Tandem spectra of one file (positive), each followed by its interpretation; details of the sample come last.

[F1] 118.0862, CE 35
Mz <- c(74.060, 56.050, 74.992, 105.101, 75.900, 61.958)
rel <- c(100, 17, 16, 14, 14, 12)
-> Ion formula probably C5H12NO2+. (p = 0.83). It comes off at 162 s.
Peak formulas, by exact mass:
- 56.050 C3H6N+ loss of C2H6O2
- 74.060 C3H8NO+ loss of C2H4O

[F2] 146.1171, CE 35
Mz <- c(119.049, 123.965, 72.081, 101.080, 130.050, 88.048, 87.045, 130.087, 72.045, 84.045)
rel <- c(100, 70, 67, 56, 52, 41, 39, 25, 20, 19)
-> Ion formula C7H16NO2+; adduct and structure open. Much of the strong signal is not assigned to this ion. It comes off at 371 s.

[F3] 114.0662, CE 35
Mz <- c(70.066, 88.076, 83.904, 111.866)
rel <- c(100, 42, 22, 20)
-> Ion formula probably C4H8N3O+. It comes off at 264 s.

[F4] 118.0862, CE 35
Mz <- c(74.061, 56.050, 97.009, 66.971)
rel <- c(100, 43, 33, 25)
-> Ion formula probably C5H12NO2+. (p = 0.84). It comes off at 885 s.
Peak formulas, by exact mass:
- 56.050 C3H6N+ loss of C2H6O2
- 74.061 C3H8NO+ loss of C2H4O

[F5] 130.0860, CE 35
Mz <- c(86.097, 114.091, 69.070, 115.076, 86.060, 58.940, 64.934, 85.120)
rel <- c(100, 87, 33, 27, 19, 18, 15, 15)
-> Ion formula probably C6H12NO2+. It comes off at 156 s.

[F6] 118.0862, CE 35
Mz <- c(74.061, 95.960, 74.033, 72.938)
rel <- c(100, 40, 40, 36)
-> Ion formula C5H12NO2+; adduct and structure open. Much of the strong signal is not assigned to this ion. It comes off at 704 s.

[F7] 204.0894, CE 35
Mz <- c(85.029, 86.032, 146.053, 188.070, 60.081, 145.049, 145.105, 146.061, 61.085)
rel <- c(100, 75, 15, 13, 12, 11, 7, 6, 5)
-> Low-mass fragments fit 60.081 C3H10N+. The spectrum may be mixed. It comes off at 290 s.

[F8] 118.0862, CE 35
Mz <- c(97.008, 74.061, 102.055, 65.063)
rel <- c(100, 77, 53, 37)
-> Ion formula C5H12NO2+; adduct and structure open. Much of the strong signal is not assigned to this ion. It comes off at 1321 s.

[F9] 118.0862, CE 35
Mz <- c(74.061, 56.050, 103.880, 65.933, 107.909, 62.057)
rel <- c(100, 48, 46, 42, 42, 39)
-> Ion formula probably C5H12NO2+. Much of the strong signal is not assigned to this ion. It comes off at 762 s.

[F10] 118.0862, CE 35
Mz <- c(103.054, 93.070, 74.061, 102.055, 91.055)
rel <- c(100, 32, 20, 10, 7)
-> Ion formula C5H12NO2+; adduct and structure open. Much of the strong signal is not assigned to this ion. It comes off at 229 s.

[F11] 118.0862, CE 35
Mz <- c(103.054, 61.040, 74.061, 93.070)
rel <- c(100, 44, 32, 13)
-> Ion formula C5H12NO2+; adduct and structure open. A better scan would help confirm this. Much of the strong signal is not assigned to this ion. It comes off at 271 s.

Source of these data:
Organism: Mus musculus
MS platform: Thermo Q Exactive Orbitrap
Sample metadata: treatment: 13C-glucose infusion of dam for 3 hours; health: normal pregnancy (euglycemic); time: embryonic day 10; material: maternal serum; genotype: wild type dam; chromatography: HILIC; SeQuant ZIC-HILIC (150 x 2.1mm,5um)
Project: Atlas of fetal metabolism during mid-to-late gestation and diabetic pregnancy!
